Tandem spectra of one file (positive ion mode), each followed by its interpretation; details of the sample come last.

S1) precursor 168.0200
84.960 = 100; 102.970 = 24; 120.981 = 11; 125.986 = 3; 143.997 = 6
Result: Reads as inorganic or metal-containing ion. Confidence 0.80. tR 206 s.

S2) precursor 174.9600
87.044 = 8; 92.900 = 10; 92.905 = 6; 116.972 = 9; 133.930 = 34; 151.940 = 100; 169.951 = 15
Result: Reads as inorganic or metal-containing ion. Confidence 0.80. tR 183 s.

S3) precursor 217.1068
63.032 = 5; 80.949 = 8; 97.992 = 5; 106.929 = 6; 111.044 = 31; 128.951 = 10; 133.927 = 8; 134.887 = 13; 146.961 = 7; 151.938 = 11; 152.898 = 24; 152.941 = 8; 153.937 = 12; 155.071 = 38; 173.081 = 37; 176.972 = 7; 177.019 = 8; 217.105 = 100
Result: Best ion formula, uncertain: C9H14N4NaO+. A better scan would help confirm this. tR 255 s.

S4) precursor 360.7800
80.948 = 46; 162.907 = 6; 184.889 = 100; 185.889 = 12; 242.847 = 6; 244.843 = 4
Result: Reads as inorganic or metal-containing ion. Confidence 0.80. tR 171 s.

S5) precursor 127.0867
53.039 = 9 = C4H5+ loss of C2H6N2O; 59.061 = 32 = C2H7N2+ loss of C4H4O; 68.050 = 4 = C4H6N+ loss of C2H5NO; 69.034 = 8 = C4H5O+ loss of C2H6N2; 81.034 = 46 = C5H5O+ loss of CH6N2; 81.070 = 9; 82.065 = 3; 84.045 = 4; 84.960 = 11; 85.040 = 22 = C3H5N2O+ loss of C3H6; 85.077 = 18 = C4H9N2+ loss of C2H2O; 86.060 = 3; 99.092 = 11 = C5H11N2+ loss of CO; 108.044 = 3; 109.029 = 100; 110.024 = 3; 110.032 = 7; 110.060 = 4; 127.087 = 48 = C6H11N2O+ (precursor)
Result: Likely formula C6H10N2O ([M+H]+, ion C6H11N2O+). Confidence 0.90. tR 121 s.
Chance of each structure for C6H10N2O [M+H]+: 2,4-dimethyl-4,5-dihydro-1H-pyrimidin-6-one, CC1=NC(C)CC(=O)N1: 0.31 | 2,5-dimethyl-4,5-dihydro-1H-pyrimidin-6-one, CC1=NCC(C)C(=O)N1: 0.12 | 2-methyl-1,4,5,6-tetrahydro-1,3-diazepin-7-one, CC1=NCCCC(=O)N1: 0.05 | none of these: 0.52

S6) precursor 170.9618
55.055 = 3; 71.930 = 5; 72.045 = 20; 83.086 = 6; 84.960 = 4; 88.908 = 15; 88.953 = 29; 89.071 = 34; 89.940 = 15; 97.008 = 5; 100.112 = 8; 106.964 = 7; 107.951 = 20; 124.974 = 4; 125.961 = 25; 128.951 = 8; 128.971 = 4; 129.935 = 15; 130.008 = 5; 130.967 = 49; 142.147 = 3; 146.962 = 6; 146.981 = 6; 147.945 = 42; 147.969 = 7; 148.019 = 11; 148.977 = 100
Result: Reads as inorganic or metal-containing ion. Confidence 0.80. tR 225 s.

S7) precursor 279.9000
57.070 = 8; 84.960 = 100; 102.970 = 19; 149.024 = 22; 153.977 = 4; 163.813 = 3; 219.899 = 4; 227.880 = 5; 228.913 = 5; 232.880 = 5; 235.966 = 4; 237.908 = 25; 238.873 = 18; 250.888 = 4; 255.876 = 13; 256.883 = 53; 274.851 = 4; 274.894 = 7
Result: Reads as inorganic or metal-containing ion. Confidence 0.80. tR 225 s.

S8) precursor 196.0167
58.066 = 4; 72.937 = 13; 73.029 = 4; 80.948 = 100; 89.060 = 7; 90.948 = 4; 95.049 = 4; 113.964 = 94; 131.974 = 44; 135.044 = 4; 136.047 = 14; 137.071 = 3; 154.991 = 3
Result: Reads as inorganic or metal-containing ion. Confidence 0.80. tR 146 s.

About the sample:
MS platform: Q Exactive
Study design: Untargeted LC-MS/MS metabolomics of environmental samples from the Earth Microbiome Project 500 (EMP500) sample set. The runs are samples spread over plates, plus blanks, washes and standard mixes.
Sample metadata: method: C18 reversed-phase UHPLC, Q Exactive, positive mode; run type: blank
Study: EMP 500 Metabolomics
Tags: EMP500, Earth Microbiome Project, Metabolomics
